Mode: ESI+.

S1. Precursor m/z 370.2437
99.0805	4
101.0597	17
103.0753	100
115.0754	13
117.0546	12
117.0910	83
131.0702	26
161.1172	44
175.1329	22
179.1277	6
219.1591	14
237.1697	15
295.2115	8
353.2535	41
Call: Best ion formula, uncertain: C16H36NO8+. (p = 0.53). Retention time: 5.5 min.
Peak formulas, by exact mass: m/z 101.0597 C5H9O2+ | m/z 103.0753 C5H11O2+ | m/z 115.0754 C6H11O2+ | m/z 117.0546 C5H9O3+ | m/z 117.0910 C6H13O2+ | m/z 131.0702 C6H11O3+ | m/z 161.1172 C8H17O3+ | m/z 175.1329 C9H19O3+ | m/z 179.1277 C8H19O4+ | m/z 219.1591 C11H23O4+ | m/z 237.1697 C11H25O5+ | m/z 295.2115 C14H31O6+ (loss of C2H5NO2)

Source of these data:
Source given for the study: environmental samples
Acquired on: Q Exactive
Extract: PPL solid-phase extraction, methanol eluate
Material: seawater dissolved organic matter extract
Setting: dark incubation experiment
Dataset: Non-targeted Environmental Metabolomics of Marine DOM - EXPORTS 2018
Keywords: Metabolomics, DOM, Marine DOM, Phytoplankton
MassIVE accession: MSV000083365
